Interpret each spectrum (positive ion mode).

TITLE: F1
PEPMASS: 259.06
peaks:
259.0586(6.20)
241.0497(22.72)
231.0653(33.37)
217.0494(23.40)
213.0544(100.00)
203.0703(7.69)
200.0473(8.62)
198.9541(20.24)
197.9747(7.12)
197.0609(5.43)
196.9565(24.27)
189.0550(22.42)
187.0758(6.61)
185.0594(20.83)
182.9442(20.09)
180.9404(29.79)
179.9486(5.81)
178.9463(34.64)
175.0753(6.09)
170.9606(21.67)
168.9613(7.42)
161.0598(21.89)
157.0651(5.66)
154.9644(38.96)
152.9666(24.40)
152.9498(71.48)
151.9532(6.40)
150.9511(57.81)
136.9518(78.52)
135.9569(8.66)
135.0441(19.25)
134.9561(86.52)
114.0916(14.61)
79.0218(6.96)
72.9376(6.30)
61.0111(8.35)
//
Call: Low-mass fragments fit 114.0916 C6H12NO+. Formula: undetermined. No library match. Elutes at 64 s.

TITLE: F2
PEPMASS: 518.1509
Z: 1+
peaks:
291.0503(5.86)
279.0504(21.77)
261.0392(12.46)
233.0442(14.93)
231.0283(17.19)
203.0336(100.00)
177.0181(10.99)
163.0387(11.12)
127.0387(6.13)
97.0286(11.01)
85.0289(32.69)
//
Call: Low-mass fragments fit 127.0387 C6H7O3+, 97.0286 C5H5O2+, 85.0289 C4H5O2+. Formula: undetermined. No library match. Elutes at 66 s.

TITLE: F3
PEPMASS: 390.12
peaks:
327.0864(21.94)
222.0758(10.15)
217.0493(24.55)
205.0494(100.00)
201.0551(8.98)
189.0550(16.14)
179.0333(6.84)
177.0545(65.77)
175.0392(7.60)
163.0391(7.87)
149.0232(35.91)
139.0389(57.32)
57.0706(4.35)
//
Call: Low-mass fragments fit 139.0389 C7H7O3+. Formula: undetermined. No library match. Elutes at 75 s.

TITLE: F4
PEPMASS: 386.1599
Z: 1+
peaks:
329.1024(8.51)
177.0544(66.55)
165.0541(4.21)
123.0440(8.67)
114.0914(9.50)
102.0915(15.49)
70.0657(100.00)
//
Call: Low-mass fragments fit 123.0440 C7H7O2+, 114.0914 C6H12NO+, 102.0915 C5H12NO+, 70.0657 C4H8N+. Possible markers: 70.0657 (proline immonium). Formula: undetermined. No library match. Elutes at 84 s.

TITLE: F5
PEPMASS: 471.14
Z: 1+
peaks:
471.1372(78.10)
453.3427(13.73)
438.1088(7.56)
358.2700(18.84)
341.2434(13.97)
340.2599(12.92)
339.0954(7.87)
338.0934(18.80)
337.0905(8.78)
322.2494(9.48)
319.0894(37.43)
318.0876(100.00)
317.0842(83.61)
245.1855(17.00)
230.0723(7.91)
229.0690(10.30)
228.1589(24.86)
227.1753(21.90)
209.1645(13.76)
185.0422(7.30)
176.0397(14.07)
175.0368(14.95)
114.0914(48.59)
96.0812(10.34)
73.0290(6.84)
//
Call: Low-mass fragments fit 114.0914 C6H12NO+, 96.0812 C6H10N+, 73.0290 C3H5O2+. Formula: undetermined. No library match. Elutes at 103 s.

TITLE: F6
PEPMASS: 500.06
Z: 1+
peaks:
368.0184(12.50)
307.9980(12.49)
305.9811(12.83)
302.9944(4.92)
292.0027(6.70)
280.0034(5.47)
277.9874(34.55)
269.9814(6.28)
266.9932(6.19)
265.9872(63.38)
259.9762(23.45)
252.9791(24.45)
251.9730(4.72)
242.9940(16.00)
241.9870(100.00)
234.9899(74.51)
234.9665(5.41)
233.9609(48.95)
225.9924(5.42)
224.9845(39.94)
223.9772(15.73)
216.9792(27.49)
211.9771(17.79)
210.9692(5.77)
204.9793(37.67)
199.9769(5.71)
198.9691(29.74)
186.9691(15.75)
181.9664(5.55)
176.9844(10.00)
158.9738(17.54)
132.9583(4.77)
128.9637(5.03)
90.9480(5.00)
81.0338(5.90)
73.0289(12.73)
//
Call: Likely inorganic or metal-containing ion. Elutes at 103 s.

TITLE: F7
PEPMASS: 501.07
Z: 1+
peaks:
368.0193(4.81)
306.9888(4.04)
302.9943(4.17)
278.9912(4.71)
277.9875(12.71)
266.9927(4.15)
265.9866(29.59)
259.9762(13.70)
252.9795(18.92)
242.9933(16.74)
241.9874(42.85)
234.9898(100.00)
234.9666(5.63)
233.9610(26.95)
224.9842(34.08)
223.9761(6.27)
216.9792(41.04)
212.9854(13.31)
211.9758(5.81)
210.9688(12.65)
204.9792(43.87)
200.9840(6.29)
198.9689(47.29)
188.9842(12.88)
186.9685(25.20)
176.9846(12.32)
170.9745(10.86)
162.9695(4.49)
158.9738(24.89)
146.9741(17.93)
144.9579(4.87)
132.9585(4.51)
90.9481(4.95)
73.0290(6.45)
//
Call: Likely inorganic or metal-containing ion. Elutes at 103 s.

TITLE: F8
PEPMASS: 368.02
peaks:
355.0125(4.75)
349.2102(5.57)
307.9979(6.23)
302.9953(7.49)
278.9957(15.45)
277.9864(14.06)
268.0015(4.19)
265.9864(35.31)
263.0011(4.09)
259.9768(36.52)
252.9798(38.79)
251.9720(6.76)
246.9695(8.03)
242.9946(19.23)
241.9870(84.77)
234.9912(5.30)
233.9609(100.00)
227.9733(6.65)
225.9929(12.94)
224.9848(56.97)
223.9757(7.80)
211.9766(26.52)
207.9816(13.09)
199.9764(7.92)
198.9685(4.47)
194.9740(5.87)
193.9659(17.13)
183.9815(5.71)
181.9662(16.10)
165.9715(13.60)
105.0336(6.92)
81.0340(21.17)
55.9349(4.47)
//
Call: Likely inorganic or metal-containing ion. Elutes at 104 s.

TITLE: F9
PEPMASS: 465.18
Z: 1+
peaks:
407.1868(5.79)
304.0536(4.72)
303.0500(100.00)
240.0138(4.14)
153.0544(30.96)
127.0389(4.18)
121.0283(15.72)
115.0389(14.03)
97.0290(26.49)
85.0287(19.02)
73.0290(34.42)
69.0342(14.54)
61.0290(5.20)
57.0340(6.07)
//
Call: Ion formula C19H30NO12+; adduct and structure open. The selected precursor is its M+1 isotope peak. Elutes at 104 s.

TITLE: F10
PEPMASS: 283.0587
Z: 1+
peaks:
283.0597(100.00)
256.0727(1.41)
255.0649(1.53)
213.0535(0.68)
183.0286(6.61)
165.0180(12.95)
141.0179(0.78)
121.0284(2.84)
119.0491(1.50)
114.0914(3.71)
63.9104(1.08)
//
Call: Low-mass fragments fit 165.0180 C8H5O4+, 114.0914 C6H12NO+. Formula: undetermined. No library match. Elutes at 115 s.

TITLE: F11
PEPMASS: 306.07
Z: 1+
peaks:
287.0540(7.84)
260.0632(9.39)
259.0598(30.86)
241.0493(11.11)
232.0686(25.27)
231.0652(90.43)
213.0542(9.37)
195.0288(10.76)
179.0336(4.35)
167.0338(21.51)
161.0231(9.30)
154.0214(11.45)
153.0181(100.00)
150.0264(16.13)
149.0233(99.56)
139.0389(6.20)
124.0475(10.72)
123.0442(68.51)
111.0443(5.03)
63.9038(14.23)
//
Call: Low-mass fragments fit 139.0389 C7H7O3+, 123.0442 C7H7O2+, 111.0443 C6H7O2+. Formula: undetermined. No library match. Elutes at 122 s.

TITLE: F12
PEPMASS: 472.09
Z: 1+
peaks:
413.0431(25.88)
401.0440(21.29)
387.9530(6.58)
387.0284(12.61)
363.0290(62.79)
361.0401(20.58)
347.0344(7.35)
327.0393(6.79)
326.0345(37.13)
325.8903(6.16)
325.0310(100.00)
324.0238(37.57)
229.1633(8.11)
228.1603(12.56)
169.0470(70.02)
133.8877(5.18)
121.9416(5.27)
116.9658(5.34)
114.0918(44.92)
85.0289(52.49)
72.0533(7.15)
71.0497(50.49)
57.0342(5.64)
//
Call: Low-mass fragments fit 114.0918 C6H12NO+, 85.0289 C4H5O2+, 71.0497 C4H7O+. Formula: undetermined. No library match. Elutes at 132 s.

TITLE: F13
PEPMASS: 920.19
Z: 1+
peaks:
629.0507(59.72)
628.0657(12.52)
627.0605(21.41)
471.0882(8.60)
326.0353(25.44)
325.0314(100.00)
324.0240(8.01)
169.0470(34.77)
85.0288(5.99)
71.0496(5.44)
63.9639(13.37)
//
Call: Ion formula probably C42H40NaO22+. The selected precursor is its M+1 isotope peak. Elutes at 132 s.

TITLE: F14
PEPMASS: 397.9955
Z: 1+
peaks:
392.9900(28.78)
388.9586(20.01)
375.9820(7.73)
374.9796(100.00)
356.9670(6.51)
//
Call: Likely inorganic or metal-containing ion. Elutes at 132 s.

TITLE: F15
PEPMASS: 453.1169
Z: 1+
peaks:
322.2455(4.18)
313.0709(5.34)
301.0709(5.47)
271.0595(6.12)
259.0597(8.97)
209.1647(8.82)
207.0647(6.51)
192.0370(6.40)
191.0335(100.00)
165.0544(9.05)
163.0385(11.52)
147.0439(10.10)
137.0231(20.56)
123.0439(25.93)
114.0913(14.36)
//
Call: Low-mass fragments fit 137.0231 C7H5O3+, 123.0439 C7H7O2+, 114.0913 C6H12NO+. Formula: undetermined. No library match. Elutes at 133 s.

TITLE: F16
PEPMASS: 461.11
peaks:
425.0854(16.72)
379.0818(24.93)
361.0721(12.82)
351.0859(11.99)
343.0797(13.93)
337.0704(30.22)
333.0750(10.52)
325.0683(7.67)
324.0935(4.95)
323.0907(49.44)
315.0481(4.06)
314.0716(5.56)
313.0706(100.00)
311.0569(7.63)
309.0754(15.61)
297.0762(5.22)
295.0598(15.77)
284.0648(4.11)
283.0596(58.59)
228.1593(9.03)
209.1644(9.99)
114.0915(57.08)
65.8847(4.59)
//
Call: Low-mass fragments fit 114.0915 C6H12NO+. Formula: undetermined. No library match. Elutes at 141 s.

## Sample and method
Organism: Euphorbiaceae
MS platform: Q-Exactive Plus
Study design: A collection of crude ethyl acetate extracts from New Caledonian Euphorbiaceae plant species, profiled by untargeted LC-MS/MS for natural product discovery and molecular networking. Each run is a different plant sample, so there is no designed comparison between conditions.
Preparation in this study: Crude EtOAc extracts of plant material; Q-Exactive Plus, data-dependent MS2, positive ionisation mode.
Extract: ethyl acetate
Method: Q-Exactive Plus, ddMS2, positive mode
Material: plant crude extract
Setting: New Caledonia
Project: New Caledonian Euphorbiaceae part1
